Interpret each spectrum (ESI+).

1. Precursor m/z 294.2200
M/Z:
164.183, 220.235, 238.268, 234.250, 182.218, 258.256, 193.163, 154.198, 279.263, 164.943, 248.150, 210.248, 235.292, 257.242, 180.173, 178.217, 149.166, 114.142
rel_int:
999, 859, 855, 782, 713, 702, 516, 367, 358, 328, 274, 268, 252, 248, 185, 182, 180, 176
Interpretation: Not annotated. Retention 7.2 min.

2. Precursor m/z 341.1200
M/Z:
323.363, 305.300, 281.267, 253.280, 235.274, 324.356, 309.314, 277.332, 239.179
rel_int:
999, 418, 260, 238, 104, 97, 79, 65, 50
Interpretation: Ion formula C14H22NaO8+; adduct and structure open. A better scan would help confirm this. Much of the strong signal is not assigned to this ion. Retention 7.3 min.

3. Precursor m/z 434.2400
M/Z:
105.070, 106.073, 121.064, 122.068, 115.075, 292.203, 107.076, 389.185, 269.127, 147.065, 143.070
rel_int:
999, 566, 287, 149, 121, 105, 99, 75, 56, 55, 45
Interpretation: By mass alone: 105.070 C8H9+. Candidate ion formulas, none certain: C19H37N3O6P+, score 0.11. Retention 7.4 min.

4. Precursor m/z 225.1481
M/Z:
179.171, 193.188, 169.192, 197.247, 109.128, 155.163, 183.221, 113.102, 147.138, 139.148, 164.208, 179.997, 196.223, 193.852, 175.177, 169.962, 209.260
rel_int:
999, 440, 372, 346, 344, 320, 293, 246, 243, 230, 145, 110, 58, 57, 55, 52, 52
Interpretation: Ion formula C13H21O3+; adduct and structure open. A better scan would help confirm this. Much of the strong signal is not assigned to this ion. Retention 7.7 min.

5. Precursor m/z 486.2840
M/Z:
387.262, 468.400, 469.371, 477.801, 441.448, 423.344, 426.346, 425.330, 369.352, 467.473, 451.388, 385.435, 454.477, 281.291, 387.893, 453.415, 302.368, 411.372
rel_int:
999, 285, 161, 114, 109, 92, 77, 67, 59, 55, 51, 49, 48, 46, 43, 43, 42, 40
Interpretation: Ion formula probably C28H40NO6+. Retention 7.8 min.

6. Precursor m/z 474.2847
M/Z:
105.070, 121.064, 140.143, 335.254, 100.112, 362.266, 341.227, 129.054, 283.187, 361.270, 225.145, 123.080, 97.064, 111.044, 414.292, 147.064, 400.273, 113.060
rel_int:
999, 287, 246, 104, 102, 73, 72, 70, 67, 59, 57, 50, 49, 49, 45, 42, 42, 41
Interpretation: By mass alone: 140.143 C9H18N+, 105.070 C8H9+, 100.112 C6H14N+. Candidate ion formulas, none certain: C22H45NNaO6S+, score 0.11. Retention 7.8 min.

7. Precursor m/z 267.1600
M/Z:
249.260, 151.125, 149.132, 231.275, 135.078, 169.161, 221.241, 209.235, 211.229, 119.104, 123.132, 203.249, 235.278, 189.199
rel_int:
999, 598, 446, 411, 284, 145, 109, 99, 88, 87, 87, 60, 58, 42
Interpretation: Ion formula probably C15H23O4+. A better scan would help confirm this. Much of the strong signal is not assigned to this ion. Retention 8.7 min.

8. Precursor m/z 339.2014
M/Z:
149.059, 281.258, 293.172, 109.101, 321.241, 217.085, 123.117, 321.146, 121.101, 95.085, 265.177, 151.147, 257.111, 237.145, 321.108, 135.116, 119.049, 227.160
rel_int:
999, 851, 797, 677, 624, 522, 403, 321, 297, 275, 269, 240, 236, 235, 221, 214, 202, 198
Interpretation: By mass alone: 135.116 C10H15+, 123.117 C9H15+, 121.101 C9H13+, 109.101 C8H13+, 95.085 C7H11+. Retention 8.8 min.

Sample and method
Organism: Homo sapiens
Mass spectrometer: LTQ Orbitrap Velos
Study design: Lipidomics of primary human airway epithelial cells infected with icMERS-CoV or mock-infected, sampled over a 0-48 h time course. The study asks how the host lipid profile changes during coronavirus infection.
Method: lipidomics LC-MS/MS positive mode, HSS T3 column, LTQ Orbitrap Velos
Material: primary human airway epithelial cells
Time: 12 h
Treatment: icMERS-CoV infection
Study: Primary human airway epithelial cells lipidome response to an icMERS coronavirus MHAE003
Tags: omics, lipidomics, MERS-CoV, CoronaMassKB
